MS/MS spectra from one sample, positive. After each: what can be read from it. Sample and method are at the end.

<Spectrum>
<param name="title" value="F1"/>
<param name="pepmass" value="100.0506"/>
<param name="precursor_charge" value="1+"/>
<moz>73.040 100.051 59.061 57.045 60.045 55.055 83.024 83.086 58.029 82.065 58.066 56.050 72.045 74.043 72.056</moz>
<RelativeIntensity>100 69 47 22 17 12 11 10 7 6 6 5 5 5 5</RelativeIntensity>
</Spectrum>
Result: Ion C3H6N3O+, likely [M+H]+ of C3H5N3O; structure open. A better scan would help confirm this. RT = 3.7 min.
Chance of each structure for C3H5N3O [M+H]+: cyanomethylurea, N#CCNC(N)=O 0.16; 5-amino-1H-imidazol-4-ol, Nc1[nH]cnc1O 0.06; N=C1OC(=N)C1N (in silico) 0.06; 4-amino-1,3-dihydroimidazol-2-one, Nc1c[nH]c(=O)[nH]1 0.05; 2,5-dihydro-1H-1,3,5-triazin-6-one, O=C1NC=NCN1 0.04; something else 0.63
Peak formulas, by exact mass: 57.045: C2H5N2+ (loss of HNCO); 58.029: C2H4NO+ (loss of CH2N2); 60.045: C2H6NO+ (loss of CN2); 73.040: C2H5N2O+ (loss of HCN); 83.024: C3H3N2O+ (loss of NH3); 100.051: C3H6N3O+ precursor

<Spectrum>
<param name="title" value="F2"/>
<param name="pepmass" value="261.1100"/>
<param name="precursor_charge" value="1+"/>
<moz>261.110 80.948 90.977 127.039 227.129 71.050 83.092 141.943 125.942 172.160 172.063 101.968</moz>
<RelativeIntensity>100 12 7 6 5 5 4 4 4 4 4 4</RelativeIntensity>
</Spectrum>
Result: The ion is C13H18NaO4+. This ion alone may not settle the call. RT = 3.8 min

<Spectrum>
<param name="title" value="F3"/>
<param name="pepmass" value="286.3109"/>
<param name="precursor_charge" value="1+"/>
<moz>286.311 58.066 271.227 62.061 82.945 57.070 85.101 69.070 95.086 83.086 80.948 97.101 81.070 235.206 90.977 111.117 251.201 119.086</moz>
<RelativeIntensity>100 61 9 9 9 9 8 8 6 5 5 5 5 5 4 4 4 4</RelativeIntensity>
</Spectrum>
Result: Best ion formula, uncertain: C18H40NO+. RT = 5.3 min.
Peak formulas, by exact mass: 57.070: C4H9+; 58.066: C3H8N+; 62.061: C2H8NO+; 69.070: C5H9+; 81.070: C6H9+; 83.086: C6H11+; 85.101: C6H13+; 95.086: C7H11+; 97.101: C7H13+; 111.117: C8H15+; 286.311: C18H40NO+ precursor

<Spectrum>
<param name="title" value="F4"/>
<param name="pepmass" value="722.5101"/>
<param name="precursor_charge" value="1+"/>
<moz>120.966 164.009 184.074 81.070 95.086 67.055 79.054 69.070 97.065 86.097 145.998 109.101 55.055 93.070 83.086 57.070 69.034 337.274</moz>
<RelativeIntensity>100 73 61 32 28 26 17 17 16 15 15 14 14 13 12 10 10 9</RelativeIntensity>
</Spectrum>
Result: Best ion formula, uncertain: C39H74NNaO7P+. RT = 6.5 min.
Peak formulas, by exact mass: 55.055: C4H7+; 57.070: C4H9+; 67.055: C5H7+; 69.034: C4H5O+; 69.070: C5H9+; 79.054: C6H7+; 81.070: C6H9+; 83.086: C6H11+; 86.097: C5H12N+; 93.070: C7H9+; 95.086: C7H11+; 97.065: C6H9O+; 109.101: C8H13+; 145.998: C2H6NNaO3P+; 164.009: C2H8NNaO4P+; 337.274: C21H37O3+

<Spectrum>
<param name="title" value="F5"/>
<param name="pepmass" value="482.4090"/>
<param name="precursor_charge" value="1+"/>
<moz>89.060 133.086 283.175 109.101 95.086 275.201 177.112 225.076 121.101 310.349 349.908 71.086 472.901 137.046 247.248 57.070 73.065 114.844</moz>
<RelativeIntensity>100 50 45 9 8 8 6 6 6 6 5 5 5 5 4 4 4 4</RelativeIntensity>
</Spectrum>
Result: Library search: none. No formula scored well. Fragments with one fitting formula: 133.086 C6H13O3+, 121.101 C9H13+, 109.101 C8H13+, 95.086 C7H11+, 89.060 C4H9O2+, 71.086 C5H11+. Possible markers: 133.086 (polyethylene glycol unit), 89.060 (polyethylene glycol unit). RT = 7.0 min

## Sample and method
Species: Homo sapiens
Mass spectrometer: Q Exactive
This injection: material: human milk
Repository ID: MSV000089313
